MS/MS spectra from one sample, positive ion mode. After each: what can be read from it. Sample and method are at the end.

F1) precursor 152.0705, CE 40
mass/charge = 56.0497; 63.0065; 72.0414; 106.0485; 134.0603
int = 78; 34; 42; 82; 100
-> C8H10NO2+; most likely C8H9NO2 as [M+H]+. No structure assigned. Confidence 0.81. The spectrum may be mixed. RT 10.3 min.
Ranked candidates for C8H9NO2 [M+H]+: 0.28 2-Amino-3-methylbenzoic acid, Cc1cccc(C(=O)O)c1N; 0.72 something else
Fragment ions: 134.0603: C8H8NO+; 56.0497: C3H6N+

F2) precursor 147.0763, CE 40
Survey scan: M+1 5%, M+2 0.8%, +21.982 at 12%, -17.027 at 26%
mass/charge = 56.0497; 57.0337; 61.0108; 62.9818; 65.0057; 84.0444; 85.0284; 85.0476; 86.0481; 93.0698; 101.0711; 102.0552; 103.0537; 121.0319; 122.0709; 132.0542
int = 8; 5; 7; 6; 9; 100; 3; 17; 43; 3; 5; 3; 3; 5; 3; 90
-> [M+H]+ of C5H10N2O3, probably Glutamine, NC(=O)CCC(N)C(=O)O. Confidence 0.85. RT 10.3 min.
Ranked candidates for C5H10N2O3 [M+H]+: 0.85 Glutamine, NC(=O)CCC(N)C(=O)O; 0.15 something else
Fragment ions: 101.0711: C4H9N2O+; 84.0444: C4H6NO+; 57.0337: C3H5O+; 56.0497: C3H6N+

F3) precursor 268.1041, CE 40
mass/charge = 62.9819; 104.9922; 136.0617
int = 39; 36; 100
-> Likely Adenosine, Nc1ncnc2c1ncn2C1OC(CO)C(O)C1O or a close isomer (C10H13N5O4, [M+H]+). Confidence 0.70. RT 10.4 min.
Ranked candidates for C10H13N5O4 [M+H]+: 0.35 Adenosine, Nc1ncnc2c1ncn2C1OC(CO)C(O)C1O; 0.65 something else
Fragment ions: 136.0617: C5H6N5+

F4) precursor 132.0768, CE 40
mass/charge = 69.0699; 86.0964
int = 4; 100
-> Composition C4H10N3O2+; not identified further. Much of the strong signal is not assigned to this ion. The spectrum may be mixed. RT 10.4 min.

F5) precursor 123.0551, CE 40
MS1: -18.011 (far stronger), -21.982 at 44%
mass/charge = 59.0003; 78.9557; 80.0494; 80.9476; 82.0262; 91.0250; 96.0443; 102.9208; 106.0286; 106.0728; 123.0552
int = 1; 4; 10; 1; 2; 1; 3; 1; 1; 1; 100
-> Likely Nicotinamide, NC(=O)c1cccnc1 or a close isomer (C6H6N2O, [M+H]+). Confidence 0.73. RT 10.4 min.
Ranked candidates for C6H6N2O [M+H]+: 0.45 Nicotinamide, NC(=O)c1cccnc1; 0.55 something else
Fragment ions: 123.0552: C6H7N2O+ precursor; 106.0286: C6H4NO+; 96.0443: C5H6NO+; 80.0494: C5H6N+

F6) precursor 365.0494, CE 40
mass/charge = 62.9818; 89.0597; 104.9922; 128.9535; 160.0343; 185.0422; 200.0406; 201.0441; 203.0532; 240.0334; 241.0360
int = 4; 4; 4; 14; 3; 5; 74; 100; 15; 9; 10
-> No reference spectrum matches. Formula candidates: C15H10N4NaO6+ (67% of fragment height). RT 10.4 min.

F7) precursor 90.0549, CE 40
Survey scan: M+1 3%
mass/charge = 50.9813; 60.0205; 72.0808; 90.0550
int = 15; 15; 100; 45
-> Composition C3H8NO2+; not identified further. Possibly formed in the source. Much of the strong signal is not assigned to this ion. RT 10.5 min.

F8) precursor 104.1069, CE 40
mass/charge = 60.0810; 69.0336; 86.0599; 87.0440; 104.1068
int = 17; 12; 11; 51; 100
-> Composition C5H14NO+; not identified further. The spectrum may be mixed. RT 10.5 min.

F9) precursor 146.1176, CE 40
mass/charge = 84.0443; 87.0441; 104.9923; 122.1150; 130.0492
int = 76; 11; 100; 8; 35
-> Composition C7H16NO2+; not identified further. Much of the strong signal is not assigned to this ion. The spectrum may be mixed. RT 10.5 min.

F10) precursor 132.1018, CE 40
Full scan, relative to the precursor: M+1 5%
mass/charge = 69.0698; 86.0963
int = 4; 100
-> C6H14NO2+; most likely C6H13NO2 as [M+H]+. No structure assigned. Confidence 0.88. RT 10.5 min.
Ranked candidates for C6H13NO2 [M+H]+: 0.36 Leucine, CC(C)CC(N)C(=O)O; 0.10 Isoleucine, CCC(C)C(N)C(=O)O; 0.54 something else
Fragment ions: 86.0963: C5H12N+

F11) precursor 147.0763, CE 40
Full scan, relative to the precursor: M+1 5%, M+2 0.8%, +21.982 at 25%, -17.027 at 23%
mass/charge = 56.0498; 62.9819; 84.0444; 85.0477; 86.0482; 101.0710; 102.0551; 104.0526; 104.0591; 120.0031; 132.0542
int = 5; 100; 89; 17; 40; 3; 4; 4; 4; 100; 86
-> Tentative composition C5H11N2O3+. Much of the strong signal is not assigned to this ion. RT 10.5 min.

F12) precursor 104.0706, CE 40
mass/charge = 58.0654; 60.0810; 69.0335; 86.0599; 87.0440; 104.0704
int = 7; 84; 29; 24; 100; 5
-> C4H10NO2+; most likely C4H9NO2 as [M+H]+. No structure assigned. Confidence 0.88. The spectrum may be mixed. RT 10.6 min.
Ranked candidates for C4H9NO2 [M+H]+: 0.29 gamma-Aminobutyric acid, NCCCC(=O)O; 0.04 3-Aminobutanoic acid, CC(N)CC(=O)O; 0.67 something else
Fragment ions: 104.0704: C4H10NO2+ precursor; 87.0440: C4H7O2+; 86.0599: C4H8NO+; 69.0335: C4H5O+; 60.0810: C3H10N+; 58.0654: C3H8N+

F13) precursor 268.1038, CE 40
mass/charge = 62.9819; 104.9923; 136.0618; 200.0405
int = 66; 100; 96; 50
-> [M+H]+ of C10H13N5O4; a weak lead is Adenosine, Nc1ncnc2c1ncn2C1OC(CO)C(O)C1O or something close to it. Confidence 0.68. RT 10.6 min.
Ranked candidates for C10H13N5O4 [M+H]+: 0.34 Adenosine, Nc1ncnc2c1ncn2C1OC(CO)C(O)C1O; 0.66 something else
Fragment ions: 200.0405: C5H6N5O4+; 136.0618: C5H6N5+

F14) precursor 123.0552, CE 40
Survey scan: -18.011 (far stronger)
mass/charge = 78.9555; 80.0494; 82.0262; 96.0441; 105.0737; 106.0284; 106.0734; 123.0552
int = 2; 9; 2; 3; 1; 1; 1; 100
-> Likely Nicotinamide, NC(=O)c1cccnc1 or a close isomer (C6H6N2O, [M+H]+). Likely class: Pyridines and derivatives. Confidence 0.75. RT 10.7 min.
Ranked candidates for C6H6N2O [M+H]+: 0.46 Nicotinamide, NC(=O)c1cccnc1; 0.54 something else
Fragment ions: 123.0552: C6H7N2O+ precursor; 106.0284: C6H4NO+; 96.0441: C5H6NO+; 80.0494: C5H6N+

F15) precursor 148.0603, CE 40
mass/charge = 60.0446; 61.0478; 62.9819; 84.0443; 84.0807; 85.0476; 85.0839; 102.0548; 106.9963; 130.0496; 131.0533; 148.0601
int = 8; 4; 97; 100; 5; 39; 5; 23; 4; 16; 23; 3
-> [M+H]+ of C5H9NO4, probably glutamic acid, NC(CCC(=O)O)C(=O)O. Much of the strong signal is not assigned to this ion. The spectrum may be mixed. RT 10.7 min.

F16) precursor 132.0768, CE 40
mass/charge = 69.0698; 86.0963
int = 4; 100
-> Tentative composition C4H10N3O2+. This ion alone may not settle the call. Much of the strong signal is not assigned to this ion. The spectrum may be mixed. RT 10.7 min.

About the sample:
Source given for the study: Homo sapiens
Mass spectrometer: Thermo Q Exactive Plus Orbitrap
Study design: Metabolomics of myeloid cells isolated from glioblastoma patients, comparing tumor-infiltrating cells with peripheral blood cells. The study examines the creatine pathway in tumor-associated myeloid cells.
Sample metadata: material: Brain; chromatography: HILIC; Water''s Xbridge amide (100 x 3mm, 3.5 um)
Project: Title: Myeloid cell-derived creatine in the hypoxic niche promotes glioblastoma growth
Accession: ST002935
